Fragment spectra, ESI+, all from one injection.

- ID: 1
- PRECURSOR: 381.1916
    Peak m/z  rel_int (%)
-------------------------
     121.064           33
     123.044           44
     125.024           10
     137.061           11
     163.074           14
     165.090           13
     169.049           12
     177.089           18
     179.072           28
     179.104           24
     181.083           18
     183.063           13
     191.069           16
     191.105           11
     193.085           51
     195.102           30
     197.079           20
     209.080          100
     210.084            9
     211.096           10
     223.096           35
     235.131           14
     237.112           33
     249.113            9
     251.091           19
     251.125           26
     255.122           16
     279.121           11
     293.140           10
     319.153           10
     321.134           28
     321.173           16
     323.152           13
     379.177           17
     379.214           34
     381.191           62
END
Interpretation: C18H30NaO7+; most likely C18H30O7 as [M+Na]+. No structure assigned. This scan alone may not settle the call. It comes off at 12.7 min.
Annotated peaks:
121.064 C8H9O+
123.044 C7H7O2+
125.024 C6H5O3+
137.061 C8H9O2+
169.049 C8H9O4+
179.072 C10H11O3+
179.104 C9H16NaO2+
181.083 C8H14NaO3+
183.063 C7H12NaO4+
195.102 C11H15O3+
235.131 C12H20NaO3+
251.091 C11H16NaO5+
251.125 C12H20NaO4+
293.140 C16H21O5+
321.134 C15H22NaO6+
321.173 C18H25O5+
381.191 C18H30NaO7+ precursor

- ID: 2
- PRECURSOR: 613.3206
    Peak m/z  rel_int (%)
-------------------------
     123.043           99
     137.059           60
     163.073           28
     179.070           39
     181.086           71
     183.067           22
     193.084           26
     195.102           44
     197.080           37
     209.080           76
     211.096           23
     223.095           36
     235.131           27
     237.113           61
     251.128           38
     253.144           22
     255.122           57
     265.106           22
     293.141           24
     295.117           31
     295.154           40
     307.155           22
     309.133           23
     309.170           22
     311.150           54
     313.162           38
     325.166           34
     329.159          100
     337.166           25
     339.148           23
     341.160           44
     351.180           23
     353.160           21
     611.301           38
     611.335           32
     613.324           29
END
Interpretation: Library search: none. Ranked ion formulas (unconfirmed): C31H49O12+ 0.15. It comes off at 12.3 min.

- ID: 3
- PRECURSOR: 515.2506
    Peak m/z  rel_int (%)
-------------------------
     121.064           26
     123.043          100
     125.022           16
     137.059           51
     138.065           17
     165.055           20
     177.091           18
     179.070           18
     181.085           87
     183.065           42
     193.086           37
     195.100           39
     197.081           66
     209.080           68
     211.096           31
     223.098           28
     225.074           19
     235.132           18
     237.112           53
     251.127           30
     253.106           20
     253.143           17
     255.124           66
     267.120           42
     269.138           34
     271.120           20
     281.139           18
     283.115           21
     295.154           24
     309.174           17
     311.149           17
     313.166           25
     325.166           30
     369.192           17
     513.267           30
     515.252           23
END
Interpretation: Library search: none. Ranked ion formulas (unconfirmed): C25H39O11+ 0.15. Neutral losses: C6H10O4 to 369.192. It comes off at 12.5 min.

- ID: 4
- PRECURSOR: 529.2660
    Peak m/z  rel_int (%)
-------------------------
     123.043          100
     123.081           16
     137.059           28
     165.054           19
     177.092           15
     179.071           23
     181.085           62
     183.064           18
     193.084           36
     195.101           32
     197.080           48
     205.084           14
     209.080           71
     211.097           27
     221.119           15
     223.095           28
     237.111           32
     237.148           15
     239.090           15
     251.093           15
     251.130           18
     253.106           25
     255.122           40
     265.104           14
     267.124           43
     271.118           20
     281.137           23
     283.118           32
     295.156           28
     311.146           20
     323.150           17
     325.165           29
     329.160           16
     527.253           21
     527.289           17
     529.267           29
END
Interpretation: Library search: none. Ranked ion formulas (unconfirmed): C26H41O11+ 0.18. It comes off at 12.4 min.

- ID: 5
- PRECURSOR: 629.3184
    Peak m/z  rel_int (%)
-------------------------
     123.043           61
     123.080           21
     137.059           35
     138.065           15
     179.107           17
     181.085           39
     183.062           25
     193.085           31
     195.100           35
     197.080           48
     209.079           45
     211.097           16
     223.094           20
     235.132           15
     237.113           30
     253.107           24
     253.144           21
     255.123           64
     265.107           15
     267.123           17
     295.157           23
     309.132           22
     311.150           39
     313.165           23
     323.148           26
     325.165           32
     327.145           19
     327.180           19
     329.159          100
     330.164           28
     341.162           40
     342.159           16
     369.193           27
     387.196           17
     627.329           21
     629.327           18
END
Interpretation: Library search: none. Ranked ion formulas (unconfirmed): C31H49O13+ 0.21. It comes off at 12.2 min.

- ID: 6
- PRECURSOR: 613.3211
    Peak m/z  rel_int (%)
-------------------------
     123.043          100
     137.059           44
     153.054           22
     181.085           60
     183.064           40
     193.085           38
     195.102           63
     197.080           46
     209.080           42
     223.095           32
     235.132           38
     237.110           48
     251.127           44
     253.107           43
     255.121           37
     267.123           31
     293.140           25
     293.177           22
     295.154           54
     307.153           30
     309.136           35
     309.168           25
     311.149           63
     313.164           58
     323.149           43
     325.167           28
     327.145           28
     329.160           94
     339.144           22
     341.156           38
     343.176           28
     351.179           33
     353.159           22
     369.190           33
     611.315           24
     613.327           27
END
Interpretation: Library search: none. Ranked ion formulas (unconfirmed): C31H49O12+ 0.18. It comes off at 12.3 min.

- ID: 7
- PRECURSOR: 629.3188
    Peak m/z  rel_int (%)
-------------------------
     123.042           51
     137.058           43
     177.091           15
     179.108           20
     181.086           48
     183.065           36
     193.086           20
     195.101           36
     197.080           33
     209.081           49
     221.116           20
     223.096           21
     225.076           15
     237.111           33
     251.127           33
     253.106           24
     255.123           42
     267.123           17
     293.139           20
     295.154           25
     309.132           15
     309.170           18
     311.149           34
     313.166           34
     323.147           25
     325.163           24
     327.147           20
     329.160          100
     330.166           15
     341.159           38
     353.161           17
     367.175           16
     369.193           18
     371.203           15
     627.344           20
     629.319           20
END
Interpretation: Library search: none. Ranked ion formulas (unconfirmed): C31H49O13+ 0.28. It comes off at 12.8 min.

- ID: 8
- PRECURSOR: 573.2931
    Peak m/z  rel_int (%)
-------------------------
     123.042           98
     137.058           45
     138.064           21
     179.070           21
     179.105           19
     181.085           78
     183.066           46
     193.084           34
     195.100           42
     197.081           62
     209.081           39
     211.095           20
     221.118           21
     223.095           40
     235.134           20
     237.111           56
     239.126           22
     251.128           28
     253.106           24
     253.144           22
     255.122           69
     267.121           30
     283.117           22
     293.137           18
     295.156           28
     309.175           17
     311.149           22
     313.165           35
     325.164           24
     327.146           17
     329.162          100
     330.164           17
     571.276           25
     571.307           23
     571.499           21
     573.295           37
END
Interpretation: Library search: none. Ranked ion formulas (unconfirmed): C28H45O12+ 0.18. It comes off at 12.6 min.

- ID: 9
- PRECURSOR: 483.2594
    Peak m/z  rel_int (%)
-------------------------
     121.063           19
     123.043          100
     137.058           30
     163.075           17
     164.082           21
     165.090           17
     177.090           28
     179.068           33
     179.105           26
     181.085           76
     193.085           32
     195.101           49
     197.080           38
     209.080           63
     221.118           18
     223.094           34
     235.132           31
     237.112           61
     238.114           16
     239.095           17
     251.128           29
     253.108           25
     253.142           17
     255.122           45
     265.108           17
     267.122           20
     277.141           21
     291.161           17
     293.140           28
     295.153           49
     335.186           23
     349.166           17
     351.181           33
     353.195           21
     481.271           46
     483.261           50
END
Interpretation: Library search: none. Ranked ion formulas (unconfirmed): C25H39O9+ 0.25. It comes off at 12.4 min.

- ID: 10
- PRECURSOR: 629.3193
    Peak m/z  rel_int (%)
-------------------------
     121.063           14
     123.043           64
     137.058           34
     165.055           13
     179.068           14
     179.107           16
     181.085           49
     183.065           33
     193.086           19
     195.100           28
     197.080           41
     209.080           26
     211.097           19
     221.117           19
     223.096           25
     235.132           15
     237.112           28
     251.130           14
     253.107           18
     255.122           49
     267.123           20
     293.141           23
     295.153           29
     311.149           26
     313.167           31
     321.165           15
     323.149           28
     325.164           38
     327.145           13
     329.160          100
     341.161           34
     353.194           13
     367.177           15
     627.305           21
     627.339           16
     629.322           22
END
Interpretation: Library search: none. Ranked ion formulas (unconfirmed): C31H49O13+ 0.13. It comes off at 12.7 min.

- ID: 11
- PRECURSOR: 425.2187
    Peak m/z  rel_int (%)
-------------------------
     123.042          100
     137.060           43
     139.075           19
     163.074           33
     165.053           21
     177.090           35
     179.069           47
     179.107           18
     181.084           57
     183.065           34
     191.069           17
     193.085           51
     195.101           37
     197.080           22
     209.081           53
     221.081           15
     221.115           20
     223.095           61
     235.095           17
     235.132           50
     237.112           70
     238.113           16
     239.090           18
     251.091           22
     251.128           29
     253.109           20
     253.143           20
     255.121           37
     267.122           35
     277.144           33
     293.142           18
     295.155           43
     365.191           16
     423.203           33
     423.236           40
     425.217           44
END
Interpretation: Best ion formula, uncertain: C20H34NaO8+. This scan alone may not settle the call. It comes off at 12.7 min.
Annotated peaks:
137.060 C8H9O2+
139.075 C8H11O2+
165.053 C7H10NaO3+
179.107 C11H15O2+
221.081 C12H13O4+
221.115 C11H18NaO3+
235.095 C11H16NaO4+
251.091 C11H16NaO5+
253.109 C13H17O5+
277.144 C14H22NaO4+
365.191 C18H30NaO6+
425.217 C20H34NaO8+ precursor

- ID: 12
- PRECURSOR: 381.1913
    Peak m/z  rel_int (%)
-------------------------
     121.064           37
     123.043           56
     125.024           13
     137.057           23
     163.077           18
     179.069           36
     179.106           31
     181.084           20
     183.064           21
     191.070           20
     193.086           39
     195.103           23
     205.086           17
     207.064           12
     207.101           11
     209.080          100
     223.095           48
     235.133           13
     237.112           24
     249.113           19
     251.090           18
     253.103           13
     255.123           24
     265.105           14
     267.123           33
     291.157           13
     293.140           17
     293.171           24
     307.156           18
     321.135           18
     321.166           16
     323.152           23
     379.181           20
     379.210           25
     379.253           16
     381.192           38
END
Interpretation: C18H30NaO7+; most likely C18H30O7 as [M+Na]+. No structure assigned. This scan alone may not settle the call. It comes off at 12.4 min.
Annotated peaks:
125.024 C6H5O3+
137.057 C6H10NaO2+
163.077 C10H11O2+
181.084 C8H14NaO3+
193.086 C11H13O3+
195.103 C11H15O3+
235.133 C14H19O3+
251.090 C11H16NaO5+
253.103 C11H18NaO5+
265.105 C12H18NaO5+
293.140 C16H21O5+
293.171 C15H26NaO4+
307.156 C17H23O5+
321.166 C16H26NaO5+
381.192 C18H30NaO7+ precursor

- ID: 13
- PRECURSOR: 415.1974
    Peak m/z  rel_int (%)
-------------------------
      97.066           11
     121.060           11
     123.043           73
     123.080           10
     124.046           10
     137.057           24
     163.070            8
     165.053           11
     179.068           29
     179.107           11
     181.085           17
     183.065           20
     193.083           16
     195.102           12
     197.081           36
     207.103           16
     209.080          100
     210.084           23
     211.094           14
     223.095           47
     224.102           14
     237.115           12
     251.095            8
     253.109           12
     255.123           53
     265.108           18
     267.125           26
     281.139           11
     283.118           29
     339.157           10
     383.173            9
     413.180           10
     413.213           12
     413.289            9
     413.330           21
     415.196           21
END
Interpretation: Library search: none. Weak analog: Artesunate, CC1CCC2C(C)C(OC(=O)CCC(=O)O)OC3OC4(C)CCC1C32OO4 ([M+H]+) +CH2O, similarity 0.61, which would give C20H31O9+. Ranked ion formulas (unconfirmed): C21H27N4O5+ 0.09. It comes off at 12.5 min.

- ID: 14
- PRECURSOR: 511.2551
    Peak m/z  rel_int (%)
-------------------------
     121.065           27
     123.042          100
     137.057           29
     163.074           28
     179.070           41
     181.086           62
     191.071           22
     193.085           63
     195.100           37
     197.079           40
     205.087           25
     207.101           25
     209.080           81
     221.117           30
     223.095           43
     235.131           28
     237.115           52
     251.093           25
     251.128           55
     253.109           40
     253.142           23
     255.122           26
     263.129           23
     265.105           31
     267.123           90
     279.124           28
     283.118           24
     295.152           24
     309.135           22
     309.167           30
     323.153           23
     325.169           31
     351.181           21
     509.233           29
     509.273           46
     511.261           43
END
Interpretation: Best ion formula, uncertain: C22H35N6O8+. The call may need more than this one scan. It comes off at 12.7 min.
Annotated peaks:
121.065 C8H9O+
163.074 C6H7N6+
181.086 C10H13O3+
191.071 C11H11O3+
205.087 C12H13O3+
309.135 C16H21O6+
325.169 C11H25N4O7+

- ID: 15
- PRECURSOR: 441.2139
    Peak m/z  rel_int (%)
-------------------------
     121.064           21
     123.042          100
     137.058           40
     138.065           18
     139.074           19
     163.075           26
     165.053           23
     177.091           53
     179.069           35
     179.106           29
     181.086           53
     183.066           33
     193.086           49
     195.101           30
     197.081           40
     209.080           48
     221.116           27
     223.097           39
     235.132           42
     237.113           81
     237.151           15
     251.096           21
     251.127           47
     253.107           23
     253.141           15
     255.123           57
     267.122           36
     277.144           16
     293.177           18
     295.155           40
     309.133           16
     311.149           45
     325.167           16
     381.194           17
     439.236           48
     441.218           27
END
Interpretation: Best ion formula, uncertain: C20H34NaO9+. This scan alone may not settle the call. It comes off at 12.7 min.
Annotated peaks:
165.053 C7H10NaO3+
177.091 C11H13O2+
183.066 C9H11O4+
193.086 C11H13O3+
195.101 C11H15O3+
197.081 C10H13O4+
237.113 C13H17O4+
237.151 C14H21O3+
293.177 C17H25O4+
295.155 C16H23O5+
309.133 C14H22NaO6+
325.167 C17H25O6+
381.194 C20H29O7+

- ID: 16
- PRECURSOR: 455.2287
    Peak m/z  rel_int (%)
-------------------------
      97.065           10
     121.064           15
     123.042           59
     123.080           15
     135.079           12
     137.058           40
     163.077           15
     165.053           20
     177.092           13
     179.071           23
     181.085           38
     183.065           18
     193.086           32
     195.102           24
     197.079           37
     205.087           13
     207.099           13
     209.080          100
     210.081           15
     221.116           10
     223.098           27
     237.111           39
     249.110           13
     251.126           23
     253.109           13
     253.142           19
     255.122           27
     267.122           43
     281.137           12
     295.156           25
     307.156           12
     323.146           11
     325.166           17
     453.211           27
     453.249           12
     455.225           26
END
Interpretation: C21H36NaO9+; most likely C21H36O9 as [M+Na]+. No structure assigned. It comes off at 12.4 min.
Annotated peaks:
97.065 C6H9O+
123.042 C5H8NaO2+
123.080 C8H11O+
135.079 C7H12NaO+
137.058 C6H10NaO2+
163.077 C10H11O2+
177.092 C11H13O2+
179.071 C10H11O3+
183.065 C9H11O4+
193.086 C11H13O3+
195.102 C11H15O3+
197.079 C8H14NaO4+
205.087 C12H13O3+
207.099 C10H16NaO3+
223.098 C12H15O4+
253.109 C13H17O5+
295.156 C16H23O5+
323.146 C15H24NaO6+
455.225 C21H36NaO9+ precursor

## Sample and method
Sample origin: Homo sapiens
Acquired on: maXis
Method: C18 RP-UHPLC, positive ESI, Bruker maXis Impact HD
Material: feces (swab extract)
Extract: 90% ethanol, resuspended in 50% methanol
Study: feeding study
Keywords: human, fecal, swab wash test
